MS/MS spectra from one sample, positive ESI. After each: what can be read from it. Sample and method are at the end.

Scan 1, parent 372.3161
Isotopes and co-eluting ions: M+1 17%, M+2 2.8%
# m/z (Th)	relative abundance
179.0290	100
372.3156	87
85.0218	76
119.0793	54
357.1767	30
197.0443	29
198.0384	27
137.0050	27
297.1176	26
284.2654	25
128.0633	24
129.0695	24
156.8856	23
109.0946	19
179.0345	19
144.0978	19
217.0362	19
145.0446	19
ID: Not annotated. RT = 11.6 min Collision energy 15.

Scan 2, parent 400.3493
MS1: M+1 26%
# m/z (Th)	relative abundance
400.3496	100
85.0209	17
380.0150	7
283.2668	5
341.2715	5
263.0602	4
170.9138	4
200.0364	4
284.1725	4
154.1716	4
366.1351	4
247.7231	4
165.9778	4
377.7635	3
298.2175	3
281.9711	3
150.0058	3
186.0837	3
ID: No confident match or formula. RT = 11.6 min Collision energy 15.

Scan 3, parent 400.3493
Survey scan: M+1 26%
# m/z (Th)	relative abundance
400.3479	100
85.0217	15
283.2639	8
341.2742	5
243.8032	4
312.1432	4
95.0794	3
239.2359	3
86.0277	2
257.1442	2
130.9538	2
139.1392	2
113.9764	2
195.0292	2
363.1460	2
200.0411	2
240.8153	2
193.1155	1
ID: Neutral losses: C3H9N to 341.2742. RT = 11.6 min Collision energy 15.

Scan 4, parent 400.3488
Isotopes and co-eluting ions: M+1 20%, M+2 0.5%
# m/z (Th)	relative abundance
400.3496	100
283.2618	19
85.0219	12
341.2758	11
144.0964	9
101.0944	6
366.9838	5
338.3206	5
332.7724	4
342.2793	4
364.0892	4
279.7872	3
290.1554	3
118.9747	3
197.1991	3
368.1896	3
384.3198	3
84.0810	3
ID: Neutral losses: C3H9N to 341.2758. RT = 11.7 min Collision energy 15.

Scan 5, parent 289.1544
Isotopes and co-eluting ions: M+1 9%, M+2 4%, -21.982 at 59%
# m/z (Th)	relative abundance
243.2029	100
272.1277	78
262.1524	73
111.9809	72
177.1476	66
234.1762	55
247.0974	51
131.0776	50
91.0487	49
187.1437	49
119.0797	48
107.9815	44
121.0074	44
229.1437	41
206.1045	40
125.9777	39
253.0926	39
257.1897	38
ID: Neutral losses: NH3 to 272.1277. RT = 11.7 min Collision energy 15.

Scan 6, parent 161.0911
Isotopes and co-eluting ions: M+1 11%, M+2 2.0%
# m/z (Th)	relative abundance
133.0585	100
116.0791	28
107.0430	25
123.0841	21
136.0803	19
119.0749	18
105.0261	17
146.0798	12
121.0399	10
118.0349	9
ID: Ion formula probably C6H13N2O3+. A better scan would help confirm this. RT = 11.7 min Collision energy 15.

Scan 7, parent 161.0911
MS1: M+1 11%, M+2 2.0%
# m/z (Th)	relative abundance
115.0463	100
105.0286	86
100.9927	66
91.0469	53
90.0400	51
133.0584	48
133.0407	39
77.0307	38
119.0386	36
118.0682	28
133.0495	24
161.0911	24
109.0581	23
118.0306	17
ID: Ion formula probably C6H13N2O3+. A better scan would help confirm this. Much of the strong signal is not assigned to this ion. RT = 11.7 min Collision energy 15.

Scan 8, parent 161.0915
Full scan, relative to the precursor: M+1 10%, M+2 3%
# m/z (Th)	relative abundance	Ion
133.0599	100	C4H9N2O3+ loss of C2H4
123.0721	33
108.0538	26
132.0536	21
94.0623	20
133.0435	16
95.0807	14
ID: Ion formula probably C6H13N2O3+. A better scan would help confirm this. (p = 0.71). RT = 11.8 min Collision energy 15.

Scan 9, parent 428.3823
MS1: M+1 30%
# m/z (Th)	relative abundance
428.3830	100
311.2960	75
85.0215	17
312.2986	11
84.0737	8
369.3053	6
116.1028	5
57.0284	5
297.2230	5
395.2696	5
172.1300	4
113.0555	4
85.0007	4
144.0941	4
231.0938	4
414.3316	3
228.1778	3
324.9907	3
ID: Tentative formulas, best first: C24H50N3O3+, score 0.12. RT = 11.8 min Collision energy 15.

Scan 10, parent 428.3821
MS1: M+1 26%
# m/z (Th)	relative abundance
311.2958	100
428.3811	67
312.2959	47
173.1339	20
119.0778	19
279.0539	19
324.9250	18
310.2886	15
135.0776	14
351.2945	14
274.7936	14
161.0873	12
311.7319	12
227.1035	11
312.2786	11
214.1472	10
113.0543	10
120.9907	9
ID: Tentative formulas, best first: C24H50N3O3+, score 0.19. RT = 11.8 min Collision energy 15.

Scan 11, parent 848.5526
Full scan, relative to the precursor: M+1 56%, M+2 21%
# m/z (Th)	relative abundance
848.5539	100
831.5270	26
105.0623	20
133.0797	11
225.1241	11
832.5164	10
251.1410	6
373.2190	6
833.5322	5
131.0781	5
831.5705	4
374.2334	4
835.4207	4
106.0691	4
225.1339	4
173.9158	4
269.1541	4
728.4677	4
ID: Neutral losses: NH3 to 831.5270. RT = 11.9 min Collision energy 15.

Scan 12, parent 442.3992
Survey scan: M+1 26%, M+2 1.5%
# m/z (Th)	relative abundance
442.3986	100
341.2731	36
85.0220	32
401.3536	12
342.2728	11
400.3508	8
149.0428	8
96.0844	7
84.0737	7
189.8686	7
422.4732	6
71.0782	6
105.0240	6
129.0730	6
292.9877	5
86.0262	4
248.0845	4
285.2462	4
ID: Neutral losses: C3H6 to 400.3508. RT = 11.9 min Collision energy 15.

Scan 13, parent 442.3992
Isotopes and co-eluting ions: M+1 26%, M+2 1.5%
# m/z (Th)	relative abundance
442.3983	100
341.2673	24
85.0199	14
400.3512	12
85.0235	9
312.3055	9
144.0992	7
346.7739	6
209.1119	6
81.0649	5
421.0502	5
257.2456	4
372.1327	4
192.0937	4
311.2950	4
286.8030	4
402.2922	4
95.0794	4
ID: Neutral losses: C3H6 to 400.3512. RT = 11.9 min Collision energy 15.

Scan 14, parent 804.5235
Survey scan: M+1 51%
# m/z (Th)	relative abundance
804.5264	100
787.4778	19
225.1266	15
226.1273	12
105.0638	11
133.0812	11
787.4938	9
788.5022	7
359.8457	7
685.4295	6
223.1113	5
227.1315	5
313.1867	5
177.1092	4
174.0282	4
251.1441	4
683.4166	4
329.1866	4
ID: Neutral losses: NH3 to 787.4938. RT = 11.9 min Collision energy 15.

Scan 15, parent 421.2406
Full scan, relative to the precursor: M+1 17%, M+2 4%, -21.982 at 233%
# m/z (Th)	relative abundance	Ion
421.2397	100	C19H34N4NaO5+ precursor
321.1426	21	C14H22N2NaO5+ loss of C5H12N2
146.9761	9
321.1535	7
221.0516	6	C8H10N2NaO4+
223.1395	4
151.9945	3	C4H3NNaO4+
174.9924	3
204.1439	3	C10H19N3Na+
245.8207	2
203.0391	2
169.9022	2
157.0589	2
407.1751	2
168.1389	2	C10H18NO+
158.9906	2
386.8939	2
326.9974	2
ID: Ion formula probably C19H34N4NaO5+. The call may need more than this one scan. (p = 0.69). RT = 12.0 min Collision energy 15.

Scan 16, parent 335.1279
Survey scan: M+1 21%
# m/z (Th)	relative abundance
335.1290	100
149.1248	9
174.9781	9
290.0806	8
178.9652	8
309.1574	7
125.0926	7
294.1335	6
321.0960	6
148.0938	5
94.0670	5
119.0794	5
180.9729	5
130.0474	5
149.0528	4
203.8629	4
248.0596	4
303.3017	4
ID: No annotation. RT = 12.0 min Collision energy 15.

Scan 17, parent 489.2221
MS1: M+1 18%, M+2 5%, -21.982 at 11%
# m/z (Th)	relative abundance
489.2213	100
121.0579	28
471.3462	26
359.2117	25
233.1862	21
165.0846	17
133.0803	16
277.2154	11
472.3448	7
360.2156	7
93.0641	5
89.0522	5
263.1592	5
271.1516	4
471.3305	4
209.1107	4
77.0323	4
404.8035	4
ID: No confident match or formula. RT = 12.0 min Collision energy 15.

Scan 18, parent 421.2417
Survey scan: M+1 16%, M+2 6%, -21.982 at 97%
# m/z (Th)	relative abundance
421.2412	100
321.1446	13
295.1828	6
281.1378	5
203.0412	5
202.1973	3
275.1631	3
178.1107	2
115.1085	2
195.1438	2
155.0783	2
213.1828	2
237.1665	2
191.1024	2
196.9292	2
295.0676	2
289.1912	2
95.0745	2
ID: No confident match or formula. RT = 12.1 min Collision energy 15.

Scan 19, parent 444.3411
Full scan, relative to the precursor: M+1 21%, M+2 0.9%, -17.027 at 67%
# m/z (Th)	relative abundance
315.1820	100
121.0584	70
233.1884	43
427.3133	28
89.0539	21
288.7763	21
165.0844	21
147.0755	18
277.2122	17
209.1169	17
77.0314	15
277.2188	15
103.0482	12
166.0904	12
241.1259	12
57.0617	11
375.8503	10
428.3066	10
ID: Neutral losses: NH3 to 427.3133. RT = 12.1 min Collision energy 15.

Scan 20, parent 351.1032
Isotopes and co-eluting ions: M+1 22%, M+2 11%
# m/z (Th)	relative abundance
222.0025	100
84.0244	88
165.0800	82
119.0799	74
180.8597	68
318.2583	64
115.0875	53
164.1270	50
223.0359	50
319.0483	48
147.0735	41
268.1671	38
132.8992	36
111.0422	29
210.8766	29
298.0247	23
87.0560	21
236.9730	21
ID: Unassigned. RT = 12.1 min Collision energy 15.

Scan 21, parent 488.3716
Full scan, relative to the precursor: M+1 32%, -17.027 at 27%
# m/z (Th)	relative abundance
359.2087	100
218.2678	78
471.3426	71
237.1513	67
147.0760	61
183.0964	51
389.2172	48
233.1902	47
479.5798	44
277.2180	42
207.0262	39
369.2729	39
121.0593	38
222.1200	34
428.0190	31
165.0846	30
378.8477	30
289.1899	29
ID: Ion formula probably C30H50NO4+. Much of the strong signal is not assigned to this ion. RT = 12.1 min Collision energy 15.

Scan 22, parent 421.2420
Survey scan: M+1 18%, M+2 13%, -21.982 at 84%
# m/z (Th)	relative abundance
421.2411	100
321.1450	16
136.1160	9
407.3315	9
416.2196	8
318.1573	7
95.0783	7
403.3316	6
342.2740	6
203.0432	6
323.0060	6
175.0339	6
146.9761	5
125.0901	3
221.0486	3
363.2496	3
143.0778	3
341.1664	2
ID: Ion formula probably C19H34N4NaO5+. The call may need more than this one scan. RT = 12.1 min Collision energy 15.

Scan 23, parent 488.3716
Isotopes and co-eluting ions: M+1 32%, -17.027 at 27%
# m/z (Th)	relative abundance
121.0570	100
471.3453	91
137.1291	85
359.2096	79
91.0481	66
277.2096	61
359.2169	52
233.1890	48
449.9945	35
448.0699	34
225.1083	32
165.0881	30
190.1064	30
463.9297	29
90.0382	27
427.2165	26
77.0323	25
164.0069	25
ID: Ion formula probably C30H50NO4+. Much of the strong signal is not assigned to this ion. RT = 12.1 min Collision energy 15.

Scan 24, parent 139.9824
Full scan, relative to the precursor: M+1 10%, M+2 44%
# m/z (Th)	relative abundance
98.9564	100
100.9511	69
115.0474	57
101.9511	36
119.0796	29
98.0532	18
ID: Likely inorganic or metal-containing ion. A better scan would help confirm this. (p = 0.78). RT = 12.3 min Collision energy 15.

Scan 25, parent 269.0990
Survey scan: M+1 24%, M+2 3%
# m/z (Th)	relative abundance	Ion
269.0999	100	C17H17OS+ precursor
241.0668	91	C15H13OS+ loss of C2H4
184.0312	65
211.1091	38	C15H15O+ loss of C2H2S
242.0715	28
226.0399	25
129.0719	24
225.0338	24	C14H9OS+ loss of C3H8
211.0503	20
240.0578	18
204.1102	17
107.9965	15
179.9834	15
237.1281	14	C17H17O+ loss of S
143.0791	13
254.0096	11
142.0690	11
154.0719	11
ID: Tentatively 2,4-Diethyl-thioxanthen-9-one, CCc1cc(CC)c2sc3ccccc3c(=O)c2c1 (C17H16OS, [M+H]+). A better scan would help confirm this. (p = 0.50). RT = 12.3 min Collision energy 15.
Possible structures for C17H16OS [M+H]+ (probability): 2,4-Diethyl-thioxanthen-9-one, CCc1cc(CC)c2sc3ccccc3c(=O)c2c1: 50%; something else: 50%

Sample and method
Mass spectrometer: Waters SYNAPT G2-S
